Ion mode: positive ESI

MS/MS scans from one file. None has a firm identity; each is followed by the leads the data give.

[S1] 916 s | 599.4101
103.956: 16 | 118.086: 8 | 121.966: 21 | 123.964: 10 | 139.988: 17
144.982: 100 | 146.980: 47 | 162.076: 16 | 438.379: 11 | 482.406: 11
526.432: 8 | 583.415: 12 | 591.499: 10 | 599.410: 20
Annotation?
Best ion formula, uncertain: C40H55O4+. This scan alone may not settle the call. Some main peaks are unassigned, so the spectrum may be mixed.

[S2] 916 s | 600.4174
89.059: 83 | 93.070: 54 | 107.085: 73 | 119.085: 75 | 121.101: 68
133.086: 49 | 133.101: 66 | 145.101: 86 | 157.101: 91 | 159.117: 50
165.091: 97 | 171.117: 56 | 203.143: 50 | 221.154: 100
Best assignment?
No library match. No formula scored well. Low-mass fragments fit 171.117 C13H15+, 165.091 C10H13O2+, 159.117 C12H15+, 157.101 C12H13+, 145.101 C11H13+, 133.101 C10H13+, 133.086 C6H13O3+, 121.101 C9H13+, 119.085 C9H11+, 107.085 C8H11+, 93.070 C7H9+, 89.059 C4H9O2+. Often a marker: 133.086 (polyethylene glycol unit), 89.059 (polyethylene glycol unit); isomers are possible.

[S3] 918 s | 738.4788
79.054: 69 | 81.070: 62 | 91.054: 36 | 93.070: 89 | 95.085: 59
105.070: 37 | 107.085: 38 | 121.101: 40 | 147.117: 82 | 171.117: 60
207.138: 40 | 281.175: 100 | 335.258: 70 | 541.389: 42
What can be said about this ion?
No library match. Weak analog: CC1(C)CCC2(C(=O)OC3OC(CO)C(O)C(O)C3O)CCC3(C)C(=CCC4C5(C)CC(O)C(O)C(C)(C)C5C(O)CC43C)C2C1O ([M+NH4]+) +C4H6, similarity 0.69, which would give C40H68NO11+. Candidate ion formulas, none certain: C40H68NO11+, score 0.63. Under C40H68NO11+: fragment formulas: 541.389 C34H53O5+, 335.258 C21H35O3+, 281.175 C16H25O4+, 207.138 C13H19O2+, 171.117 C13H15+, 147.117 C11H15+, 121.101 C9H13+, 107.085 C8H11+, 105.070 C8H9+, 95.085 C7H11+, 93.070 C7H9+, 91.054 C7H7+, 81.070 C6H9+, 79.054 C6H7+.

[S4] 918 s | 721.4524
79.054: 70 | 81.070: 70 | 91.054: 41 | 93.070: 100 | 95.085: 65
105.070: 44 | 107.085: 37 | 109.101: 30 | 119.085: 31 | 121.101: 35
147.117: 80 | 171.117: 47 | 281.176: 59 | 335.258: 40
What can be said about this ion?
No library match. No formula scored well. Low-mass fragments fit 171.117 C13H15+, 147.117 C11H15+, 121.101 C9H13+, 119.085 C9H11+, 109.101 C8H13+, 107.085 C8H11+, 105.070 C8H9+, 95.085 C7H11+, 93.070 C7H9+, 91.054 C7H7+, 81.070 C6H9+, 79.054 C6H7+. Often a marker: 91.054 (benzyl or tropylium); isomers are possible.

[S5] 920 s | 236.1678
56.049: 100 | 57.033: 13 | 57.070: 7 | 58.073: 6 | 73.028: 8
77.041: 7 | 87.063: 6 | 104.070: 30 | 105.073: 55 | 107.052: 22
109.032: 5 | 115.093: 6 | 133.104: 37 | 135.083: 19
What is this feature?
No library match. Candidate ion formulas, none certain: C11H26NO2S+, score 0.56. Top candidate: [M+H]+ of C11H25NO2S. Under C11H26NO2S+: fragments: 135.083 C6H15OS+, 133.104 C7H17S+, 109.032 C3H9O2S+, 107.052 C4H11OS+, 105.073 C5H13S+, 104.070 C4H10NO2+, 77.041 C3H9S+, 73.028 C3H5O2+, 57.070 C4H9+, 57.033 C3H5O+, 56.049 C3H6N+.

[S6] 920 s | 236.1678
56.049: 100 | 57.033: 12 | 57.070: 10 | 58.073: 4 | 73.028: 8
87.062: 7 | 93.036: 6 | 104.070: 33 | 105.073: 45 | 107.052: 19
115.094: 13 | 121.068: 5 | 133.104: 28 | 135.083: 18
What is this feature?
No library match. Candidate ion formulas, none certain: C11H26NO2S+, score 0.56. Top candidate: [M+H]+ of C11H25NO2S. Under C11H26NO2S+: peaks explained: 135.083 C6H15OS+, 133.104 C7H17S+, 121.068 C5H13OS+, 107.052 C4H11OS+, 105.073 C5H13S+, 104.070 C4H10NO2+, 93.036 C3H9OS+, 73.028 C3H5O2+, 57.070 C4H9+, 57.033 C3H5O+, 56.049 C3H6N+.

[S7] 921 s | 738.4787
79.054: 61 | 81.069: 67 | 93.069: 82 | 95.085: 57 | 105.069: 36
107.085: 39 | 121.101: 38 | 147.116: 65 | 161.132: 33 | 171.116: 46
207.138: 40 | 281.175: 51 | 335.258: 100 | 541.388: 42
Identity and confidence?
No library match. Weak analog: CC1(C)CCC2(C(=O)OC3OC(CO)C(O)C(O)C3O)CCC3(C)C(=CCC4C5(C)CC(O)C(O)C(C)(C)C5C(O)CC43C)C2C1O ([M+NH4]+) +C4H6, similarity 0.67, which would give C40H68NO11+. Candidate ion formulas, none certain: C40H68NO11+, score 0.61. Under C40H68NO11+: peaks explained: 541.388 C34H53O5+, 335.258 C21H35O3+, 281.175 C16H25O4+, 207.138 C13H19O2+, 171.116 C13H15+, 161.132 C12H17+, 147.116 C11H15+, 121.101 C9H13+, 107.085 C8H11+, 105.069 C8H9+, 95.085 C7H11+, 93.069 C7H9+, 81.069 C6H9+, 79.054 C6H7+.

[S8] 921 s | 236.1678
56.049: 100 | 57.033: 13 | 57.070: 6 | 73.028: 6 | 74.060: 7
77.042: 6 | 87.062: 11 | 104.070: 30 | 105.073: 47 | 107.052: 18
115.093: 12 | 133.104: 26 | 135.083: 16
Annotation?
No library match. Candidate ion formulas, none certain: C11H26NO2S+, score 0.47. Low-mass fragments fit 104.070 C4H10NO2+, 74.060 C3H8NO+, 57.070 C4H9+.
